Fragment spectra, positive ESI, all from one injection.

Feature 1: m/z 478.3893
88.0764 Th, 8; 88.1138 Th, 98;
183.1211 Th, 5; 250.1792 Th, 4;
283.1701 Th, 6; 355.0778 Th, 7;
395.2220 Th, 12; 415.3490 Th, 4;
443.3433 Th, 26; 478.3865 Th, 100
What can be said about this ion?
Tentative composition C29H52NO4+. The call may need more than this one scan. Retention time: 2.0 min.

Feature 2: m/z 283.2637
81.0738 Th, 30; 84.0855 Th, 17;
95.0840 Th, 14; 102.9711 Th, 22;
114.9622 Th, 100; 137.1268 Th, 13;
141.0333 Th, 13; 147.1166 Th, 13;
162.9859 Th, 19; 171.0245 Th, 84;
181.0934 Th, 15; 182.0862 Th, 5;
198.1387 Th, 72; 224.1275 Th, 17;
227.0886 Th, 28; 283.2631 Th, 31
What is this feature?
Tentative composition C18H35O2+. The call may need more than this one scan. Retention time: 1.6 min.

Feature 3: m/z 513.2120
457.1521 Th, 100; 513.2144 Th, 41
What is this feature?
Precursor loses C4H8 to 457.1521. Tentative formulas, best first: C28H33O9+, score 0.46. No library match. Retention time: 1.9 min.

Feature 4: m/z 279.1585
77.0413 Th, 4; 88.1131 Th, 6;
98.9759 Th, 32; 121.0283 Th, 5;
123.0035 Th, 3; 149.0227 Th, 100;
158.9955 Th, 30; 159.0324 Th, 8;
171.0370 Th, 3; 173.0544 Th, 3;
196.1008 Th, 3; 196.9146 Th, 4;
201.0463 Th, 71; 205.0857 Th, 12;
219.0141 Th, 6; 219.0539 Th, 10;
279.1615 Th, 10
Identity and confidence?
Likely calcium adduct ion: CaC10H27N2O4+. Retention time: 2.0 min.

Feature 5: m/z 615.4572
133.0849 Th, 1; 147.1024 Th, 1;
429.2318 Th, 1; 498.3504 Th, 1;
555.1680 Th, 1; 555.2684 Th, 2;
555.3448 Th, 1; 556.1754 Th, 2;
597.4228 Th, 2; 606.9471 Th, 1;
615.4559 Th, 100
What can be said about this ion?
Composition C36H64NaO6+; not identified further. This ion alone may not settle the call. Retention time: 1.7 min.

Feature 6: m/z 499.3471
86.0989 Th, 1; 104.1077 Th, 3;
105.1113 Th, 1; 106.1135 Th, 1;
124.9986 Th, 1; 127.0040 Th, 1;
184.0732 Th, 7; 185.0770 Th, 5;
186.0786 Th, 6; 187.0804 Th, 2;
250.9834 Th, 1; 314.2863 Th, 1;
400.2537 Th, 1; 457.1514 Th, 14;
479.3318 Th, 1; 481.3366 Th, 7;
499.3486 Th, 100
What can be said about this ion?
Precursor loses H2O to 481.3366. Small ions: 104.1077 C5H14NO+. Possible markers: 104.1077 (choline). No confident formula. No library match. Retention time: 1.7 min.

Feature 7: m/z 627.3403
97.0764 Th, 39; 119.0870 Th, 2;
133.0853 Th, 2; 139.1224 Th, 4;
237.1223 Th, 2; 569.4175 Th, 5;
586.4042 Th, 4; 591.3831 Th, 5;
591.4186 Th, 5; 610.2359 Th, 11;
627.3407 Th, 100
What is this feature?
Small ions: 139.1224 C8H15N2+, 97.0764 C5H9N2+. No confident formula. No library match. Retention time: 2.1 min.

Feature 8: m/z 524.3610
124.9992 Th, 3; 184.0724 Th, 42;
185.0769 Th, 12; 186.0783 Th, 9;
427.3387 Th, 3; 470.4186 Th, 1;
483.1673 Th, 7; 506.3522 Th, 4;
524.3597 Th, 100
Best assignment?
Tentative composition C26H53NO7P+. The selected precursor is its M+2 isotope peak. Retention time: 1.7 min.

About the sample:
Sample origin: Homo sapiens
Sample: material: postmortem serum; clinical group: control (non-SIDS death); method: positive mode
Study: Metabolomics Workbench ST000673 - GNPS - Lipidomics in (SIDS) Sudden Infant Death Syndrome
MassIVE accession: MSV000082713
